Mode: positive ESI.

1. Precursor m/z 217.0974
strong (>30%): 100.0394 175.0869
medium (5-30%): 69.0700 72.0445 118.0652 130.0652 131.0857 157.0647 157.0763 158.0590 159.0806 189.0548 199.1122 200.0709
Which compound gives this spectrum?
Losses from the precursor: C2H2O to 175.0869, C2H4O2 to 157.0763. [M+H]+ of C12H12N2O2; best candidate, uncertain: N-Acetyl-beta-oxotryptamine, CC(=O)NCC(=O)c1c[nH]c2ccccc12. Class: Indoles and derivatives. Eluted at 3.0 min.
Candidates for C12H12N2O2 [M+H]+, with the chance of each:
- 0.68 N-Acetyl-beta-oxotryptamine, CC(=O)NCC(=O)c1c[nH]c2ccccc12
- 0.04 N-[(1S)-1-(1H-indol-3-yl)-2-oxoethyl]acetamide, CC(=O)NC(C=O)c1c[nH]c2ccccc12
- 0.28 none of these

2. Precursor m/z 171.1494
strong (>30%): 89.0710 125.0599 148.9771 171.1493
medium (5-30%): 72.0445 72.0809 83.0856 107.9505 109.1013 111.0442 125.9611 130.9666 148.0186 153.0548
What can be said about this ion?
Assigned ions: 89.0710 C3H9N2O+, 72.0445 C3H6NO+. Ion formula probably C9H19N2O+. Eluted at 2.9 min.

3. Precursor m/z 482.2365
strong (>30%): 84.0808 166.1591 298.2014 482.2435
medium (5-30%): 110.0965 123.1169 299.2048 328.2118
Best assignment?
Likely formula C22H37NO9 ([M+Na]+, ion C22H37NNaO9+). Another ion of the same compound would help confirm this. Eluted at 3.0 min.

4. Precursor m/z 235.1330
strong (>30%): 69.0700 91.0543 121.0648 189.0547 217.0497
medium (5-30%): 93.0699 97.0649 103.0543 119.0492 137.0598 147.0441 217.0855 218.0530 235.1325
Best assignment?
Main product ions: 137.0598 C8H9O2+, 121.0648 C8H9O+, 91.0543 C7H7+, 69.0700 C5H9+. Likely formula C14H18O3 ([M+H]+, ion C14H19O3+). Eluted at 3.0 min.
Candidates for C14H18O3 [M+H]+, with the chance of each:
- 0.14 Stiripentol, CC(C)(C)C(O)C=Cc1ccc2c(c1)OCO2
- 0.86 none of these

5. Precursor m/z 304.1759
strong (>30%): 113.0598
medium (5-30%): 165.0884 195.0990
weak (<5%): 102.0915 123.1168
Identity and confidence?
Fragment formulas: 123.1168 C9H15+, 113.0598 C6H9O2+. [M+NH4]+ of C14H22O6; best candidate, uncertain: C=C(C)C(=O)OCCOCCOCCOC(=O)C(=C)C. Eluted at 3.0 min.
Candidates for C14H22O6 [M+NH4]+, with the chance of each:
- 0.57 C=C(C)C(=O)OCCOCCOCCOC(=O)C(=C)C
- 0.03 C=C(C)C(=O)OCCOC(C)OCCOC(=O)C(=C)C
- 0.40 none of these

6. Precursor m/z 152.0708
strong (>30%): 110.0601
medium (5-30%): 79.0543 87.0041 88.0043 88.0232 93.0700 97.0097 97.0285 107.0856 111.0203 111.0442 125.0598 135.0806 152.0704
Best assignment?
Losses from the precursor: HCN to 125.0598, C2H2O to 110.0601. Peaks explained: 125.0598 C7H9O2+, 111.0442 C6H7O2+, 110.0601 C6H8NO+. Likely formula C8H9NO2 ([M+H]+, ion C8H10NO2+). Eluted at 3.1 min.
Candidates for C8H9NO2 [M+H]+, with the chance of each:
- 0.33 Acetaminophen, CC(=O)Nc1ccc(O)cc1
- 0.14 2-Acetamidophenol, CC(=O)Nc1ccccc1O
- 0.08 3-Acetamidophenol, CC(=O)Nc1cccc(O)c1
- 0.45 none of these

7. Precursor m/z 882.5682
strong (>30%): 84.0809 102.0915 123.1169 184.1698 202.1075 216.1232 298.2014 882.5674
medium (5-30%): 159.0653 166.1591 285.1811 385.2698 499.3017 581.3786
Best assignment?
Fragments with one fitting formula: 166.1591 C11H20N+, 159.0653 C7H11O4+, 123.1169 C9H15+, 102.0915 C5H12NO+, 84.0809 C5H10N+. Possible markers: 84.0809 (lysine or pipecolate immonium). Eluted at 3.1 min.

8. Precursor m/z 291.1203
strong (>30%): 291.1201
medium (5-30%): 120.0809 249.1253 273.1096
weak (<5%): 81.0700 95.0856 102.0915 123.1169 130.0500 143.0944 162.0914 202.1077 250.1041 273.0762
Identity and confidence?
Losses from the precursor: H2O to 273.1096. Fragments with one fitting formula: 130.0500 C5H8NO3+, 123.1169 C9H15+, 120.0809 C8H10N+, 102.0915 C5H12NO+, 81.0700 C6H9+. Possible markers: 120.0809 (phenylalanine immonium). Eluted at 3.0 min.

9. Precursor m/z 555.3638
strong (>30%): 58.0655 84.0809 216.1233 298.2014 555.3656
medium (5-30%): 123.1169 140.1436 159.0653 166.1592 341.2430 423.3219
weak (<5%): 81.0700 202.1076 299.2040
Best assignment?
Losses from the precursor: C5H8O4 to 423.3219. Likely formula C29H50N2O8 ([M+H]+, ion C29H51N2O8+). Eluted at 3.0 min.

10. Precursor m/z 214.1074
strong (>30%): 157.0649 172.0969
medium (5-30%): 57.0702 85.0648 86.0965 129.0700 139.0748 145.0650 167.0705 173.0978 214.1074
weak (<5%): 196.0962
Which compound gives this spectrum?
Losses from the precursor: C2H2O to 172.0969. Likely formula C10H15NO4 ([M+H]+, ion C10H16NO4+). Eluted at 3.0 min.

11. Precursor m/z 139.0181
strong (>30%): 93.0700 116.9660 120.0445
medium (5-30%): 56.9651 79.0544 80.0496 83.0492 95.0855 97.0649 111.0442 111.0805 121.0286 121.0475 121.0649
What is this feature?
No annotation. Eluted at 3.0 min.

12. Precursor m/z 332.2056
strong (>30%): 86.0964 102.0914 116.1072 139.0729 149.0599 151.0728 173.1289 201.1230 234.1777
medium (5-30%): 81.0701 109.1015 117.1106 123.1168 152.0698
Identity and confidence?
Ion formula probably C16H30NO6+. This scan alone may not settle the call. Eluted at 3.0 min.

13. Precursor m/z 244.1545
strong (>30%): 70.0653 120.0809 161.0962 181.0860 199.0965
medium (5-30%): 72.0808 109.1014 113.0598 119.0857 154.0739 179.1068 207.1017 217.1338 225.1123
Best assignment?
Losses from the precursor: C2H7N to 199.0965. Ion formula probably C12H22NO4+. Eluted at 2.9 min.

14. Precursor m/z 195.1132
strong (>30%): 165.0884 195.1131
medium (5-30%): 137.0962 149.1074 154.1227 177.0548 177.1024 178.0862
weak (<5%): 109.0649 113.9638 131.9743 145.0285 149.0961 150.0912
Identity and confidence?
Losses from the precursor: NH3 to 178.0862. Composition C10H15N2O2+; not identified further. This scan alone may not settle the call. Eluted at 3.0 min.

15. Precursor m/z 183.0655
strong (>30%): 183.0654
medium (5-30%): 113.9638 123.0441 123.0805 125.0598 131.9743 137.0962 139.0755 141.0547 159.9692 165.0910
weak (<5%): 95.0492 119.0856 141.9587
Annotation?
Losses from the precursor: C2H2O to 141.0547, CO2 to 139.0755, C2H4O2 to 123.0441. Likely formula C9H10O4 ([M+H]+, ion C9H11O4+). Eluted at 2.9 min.

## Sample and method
Source: Alternaria
Mass spectrometer: Q Exactive
Preparation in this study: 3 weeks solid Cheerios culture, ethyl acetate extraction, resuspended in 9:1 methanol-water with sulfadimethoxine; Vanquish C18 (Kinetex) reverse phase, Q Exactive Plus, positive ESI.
Material: fungal culture extract
Time: 3 weeks
Method: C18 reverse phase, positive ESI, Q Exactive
Extract: ethyl acetate
Title: Chemical and Genetic Fungal Diversity
MassIVE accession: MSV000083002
